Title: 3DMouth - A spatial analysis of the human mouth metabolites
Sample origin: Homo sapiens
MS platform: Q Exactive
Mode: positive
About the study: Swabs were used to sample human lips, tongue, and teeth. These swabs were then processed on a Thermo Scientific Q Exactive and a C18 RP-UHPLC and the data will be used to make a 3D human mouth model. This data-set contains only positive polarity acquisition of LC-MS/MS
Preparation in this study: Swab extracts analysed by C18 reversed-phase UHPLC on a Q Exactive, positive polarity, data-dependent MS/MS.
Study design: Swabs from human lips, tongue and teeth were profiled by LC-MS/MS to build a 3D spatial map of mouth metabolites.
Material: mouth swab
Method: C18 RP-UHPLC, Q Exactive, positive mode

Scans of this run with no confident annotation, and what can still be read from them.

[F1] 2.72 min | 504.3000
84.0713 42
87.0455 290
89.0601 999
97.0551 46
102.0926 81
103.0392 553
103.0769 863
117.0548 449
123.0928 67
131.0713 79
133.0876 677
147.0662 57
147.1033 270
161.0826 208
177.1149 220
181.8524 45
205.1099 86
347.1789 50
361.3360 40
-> Best ion formula, uncertain: C21H46NO12+. Likely class: Carboxylic acids and derivatives. (p = 0.72).
Annotated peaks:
  161.0826 = C7H13O4+
  147.1033 = C7H15O3+
  147.0662 = C6H11O4+
  131.0713 = C6H11O3+
  117.0548 = C5H9O3+
  103.0769 = C5H11O2+
  103.0392 = C4H7O3+
  89.0601 = C4H9O2+
  87.0455 = C4H7O2+

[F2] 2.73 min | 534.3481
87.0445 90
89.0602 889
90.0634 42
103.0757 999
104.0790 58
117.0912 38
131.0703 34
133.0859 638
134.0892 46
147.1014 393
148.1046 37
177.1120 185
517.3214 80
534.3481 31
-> Likely COCCOCCOCCOCCOCCOCCOCCOCCOCCOCCOCCO (C23H48O12, [M+NH4]+). Likely class: Organooxygen compounds. (p = 0.77).
Annotated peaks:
  534.3481 = C23H52NO12+ precursor
  517.3214 = C23H49O12+ (loss of NH3)
  177.1120 = C8H17O4+
  147.1014 = C7H15O3+ (*CCOCCOCCOC)
  103.0757 = C5H11O2+ (*CCOCCOC)
  89.0602 = C4H9O2+
  87.0445 = C4H7O2+
Possible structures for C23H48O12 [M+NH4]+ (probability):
  COCCOCCOCCOCCOCCOCCOCCOCCOCCOCCOCCO, p=0.77
  other, p=0.23

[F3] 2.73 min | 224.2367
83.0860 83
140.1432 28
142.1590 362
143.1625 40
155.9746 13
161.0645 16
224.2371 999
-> C15H30N+; most likely C15H29N as [M+H]+. No structure assigned. Likely class: Organonitrogen compounds. (p = 0.81).
Annotated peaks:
  224.2371 = C15H30N+ precursor
  142.1590 = C9H20N+ (loss of C6H10)
  140.1432 = C9H18N+ (loss of C6H12)
  83.0860 = C6H11+

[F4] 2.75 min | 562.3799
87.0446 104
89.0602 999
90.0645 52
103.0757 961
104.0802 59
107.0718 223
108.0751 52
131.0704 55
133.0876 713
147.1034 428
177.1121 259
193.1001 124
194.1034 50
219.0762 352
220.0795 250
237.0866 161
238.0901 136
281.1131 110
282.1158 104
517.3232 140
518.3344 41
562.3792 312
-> Best ion formula, uncertain: C25H56NO12+. (p = 0.70).
Annotated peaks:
  562.3792 = C25H56NO12+ precursor
  517.3232 = C23H49O12+ (loss of C2H7N)
  238.0901 = C8H16NO7+
  220.0795 = C8H14NO6+
  193.1001 = C15H13+
  177.1121 = C8H17O4+
  147.1034 = C7H15O3+
  131.0704 = C6H11O3+
  107.0718 = C4H11O3+
  103.0757 = C5H11O2+
  89.0602 = C4H9O2+
  87.0446 = C4H7O2+

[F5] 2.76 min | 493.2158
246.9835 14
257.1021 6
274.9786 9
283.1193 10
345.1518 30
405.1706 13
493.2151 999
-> C22H34N2NaO9+; most likely C22H34N2O9 as [M+Na]+. No structure assigned. This ion alone may not settle the call. (p = 0.90).
Annotated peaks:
  493.2151 = C22H34N2NaO9+ precursor
  405.1706 = C20H25N2O7+ (loss of C2H9NaO2)
  283.1193 = C14H19O6+

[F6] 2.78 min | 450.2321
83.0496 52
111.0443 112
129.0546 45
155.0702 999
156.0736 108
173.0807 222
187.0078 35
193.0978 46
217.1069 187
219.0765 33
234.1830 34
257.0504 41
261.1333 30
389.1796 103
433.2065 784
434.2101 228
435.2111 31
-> Likely 1,4,7,14,17,20-hexaoxacyclohexacosane-8,13,21,26-tetrone, O=C1CCCCC(=O)OCCOCCOC(=O)CCCCC(=O)OCCOCCO1 (C20H32O10, [M+NH4]+). Likely class: Carboxylic acids and derivatives. (p = 0.73).
Annotated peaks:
  433.2065 = C20H33O10+ (loss of NH3)
  389.1796 = C18H29O9+ (loss of C2H7NO)
  257.0504 = C7H13O10+
  217.1069 = C10H17O5+
  173.0807 = C8H13O4+
  129.0546 = C6H9O3+
  111.0443 = C6H7O2+
  83.0496 = C5H7O+
Possible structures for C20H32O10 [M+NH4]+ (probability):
  1,4,7,14,17,20-hexaoxacyclohexacosane-8,13,21,26-tetrone, O=C1CCCCC(=O)OCCOCCOC(=O)CCCCC(=O)OCCOCCO1, p=0.73
  other, p=0.27

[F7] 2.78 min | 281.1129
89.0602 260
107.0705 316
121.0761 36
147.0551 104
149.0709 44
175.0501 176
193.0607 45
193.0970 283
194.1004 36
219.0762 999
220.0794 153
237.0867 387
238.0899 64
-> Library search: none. Ranked ion formulas (unconfirmed): C13H17N2O5+, score 0.54. The first would be C13H16N2O5 as [M+H]+. If C13H17N2O5+: fragments: 237.0867 C11H13N2O4+, 219.0762 C11H11N2O3+, 193.0970 C10H13N2O2+, 193.0607 C9H9N2O3+, 175.0501 C9H7N2O2+, 149.0709 C8H9N2O+, 147.0551 C8H7N2O+, 107.0705 C4H11O3+, 89.0602 C4H9O2+.

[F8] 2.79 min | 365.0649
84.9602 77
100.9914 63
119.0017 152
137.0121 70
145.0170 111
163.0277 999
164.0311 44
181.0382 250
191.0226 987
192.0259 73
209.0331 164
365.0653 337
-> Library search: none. Ranked ion formulas (unconfirmed): C12H17N2O9S+, score 0.12.

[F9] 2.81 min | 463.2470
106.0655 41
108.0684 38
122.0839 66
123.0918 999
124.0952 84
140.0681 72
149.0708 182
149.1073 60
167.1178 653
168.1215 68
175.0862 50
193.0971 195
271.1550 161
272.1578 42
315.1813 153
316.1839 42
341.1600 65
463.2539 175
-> C25H31N6O3+; most likely C25H30N6O3 as [M+H]+. No structure assigned. (p = 0.87).
Annotated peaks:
  341.1600 = C18H21N4O3+
  315.1813 = C17H23N4O2+
  193.0971 = C10H13N2O2+
  175.0862 = C10H11N2O+
  167.1178 = C9H15N2O+
  149.1073 = C9H13N2+
  149.0708 = C8H9N2O+
  123.0918 = C7H11N2+
  106.0655 = C7H8N+

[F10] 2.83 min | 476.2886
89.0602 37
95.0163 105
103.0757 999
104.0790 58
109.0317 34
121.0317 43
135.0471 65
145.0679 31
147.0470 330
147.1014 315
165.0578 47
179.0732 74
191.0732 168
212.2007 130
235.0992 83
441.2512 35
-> Best ion formula, uncertain: C20H46NO9S+. (p = 0.69).
Annotated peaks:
  212.2007 = C13H26NO+
  191.0732 = C8H15O3S+
  179.0732 = C7H15O3S+
  165.0578 = C6H13O3S+
  147.1014 = C7H15O3+
  147.0470 = C6H11O2S+
  135.0471 = C5H11O2S+
  121.0317 = C4H9O2S+
  103.0757 = C5H11O2+
  95.0163 = C2H7O2S+

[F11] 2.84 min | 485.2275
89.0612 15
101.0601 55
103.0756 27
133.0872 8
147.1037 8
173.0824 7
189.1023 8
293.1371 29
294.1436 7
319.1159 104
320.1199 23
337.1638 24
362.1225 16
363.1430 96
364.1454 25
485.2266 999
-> C25H30N6NaO3+; most likely C25H30N6O3 as [M+Na]+. No structure assigned. A better scan would help confirm this. (p = 0.73).
Annotated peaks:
  485.2266 = C25H30N6NaO3+ precursor
  173.0824 = C9H9N4+
  103.0756 = C5H11O2+
  101.0601 = C5H9O2+

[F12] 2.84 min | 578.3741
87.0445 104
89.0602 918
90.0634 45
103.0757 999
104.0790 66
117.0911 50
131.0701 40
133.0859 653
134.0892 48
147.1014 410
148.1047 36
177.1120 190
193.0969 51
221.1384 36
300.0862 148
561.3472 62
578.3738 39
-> Likely COCCOCCOCCOCCOCCOCCOCCOCCOCCOCCOCCOCCO (C25H52O13, [M+NH4]+). Likely class: Organooxygen compounds. (p = 0.70).
Annotated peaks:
  578.3738 = C25H56NO13+ precursor
  561.3472 = C25H53O13+ (loss of NH3)
  177.1120 = C8H17O4+
  147.1014 = C7H15O3+ (*CCOCCOCCOC)
  131.0701 = C6H11O3+
  117.0911 = C6H13O2+
  103.0757 = C5H11O2+ (*CCOCCOC)
  89.0602 = C4H9O2+
  87.0445 = C4H7O2+
Possible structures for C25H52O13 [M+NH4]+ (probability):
  COCCOCCOCCOCCOCCOCCOCCOCCOCCOCCOCCOCCO, p=0.70
  other, p=0.30

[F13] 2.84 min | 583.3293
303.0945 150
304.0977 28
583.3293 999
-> Tentatively COCCOCCOCCOCCOCCOCCOCCOCCOCCOCCOCCOCCO (C25H52O13, [M+Na]+). Likely class: Organooxygen compounds. This ion alone may not settle the call. (p = 0.65).
Annotated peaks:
  583.3293 = C25H52NaO13+ precursor
  303.0945 = C9H19O11+

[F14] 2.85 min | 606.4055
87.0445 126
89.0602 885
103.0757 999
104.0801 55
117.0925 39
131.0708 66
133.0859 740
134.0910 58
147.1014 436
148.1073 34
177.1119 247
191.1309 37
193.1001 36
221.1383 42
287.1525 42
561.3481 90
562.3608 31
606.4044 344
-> C27H60NO13+; most likely C27H56O13 as [M+NH4]+. No structure assigned. Likely class: Organooxygen compounds. (p = 0.73).
Annotated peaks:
  606.4044 = C27H60NO13+ precursor
  561.3481 = C25H53O13+ (loss of C2H7N)
  221.1383 = C10H21O5+
  177.1119 = C8H17O4+
  147.1014 = C7H15O3+
  131.0708 = C6H11O3+
  103.0757 = C5H11O2+
  89.0602 = C4H9O2+
  87.0445 = C4H7O2+
Possible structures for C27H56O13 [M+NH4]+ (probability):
  CCOCCOCCOCCOCCOCCOCCOCCOCCOCCOCCOCCOCCOC, p=0.40
  CCCOCCOCCOCCOCCOCCOCCOCCOCCOCCOCCOCCOCCO, p=0.06
  other, p=0.54

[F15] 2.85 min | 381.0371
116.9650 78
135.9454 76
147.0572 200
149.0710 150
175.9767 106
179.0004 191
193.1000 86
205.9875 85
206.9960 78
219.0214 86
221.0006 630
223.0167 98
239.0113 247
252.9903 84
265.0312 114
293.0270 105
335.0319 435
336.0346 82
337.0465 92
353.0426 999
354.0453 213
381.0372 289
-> Reads as metal adduct ion. (p = 0.66)
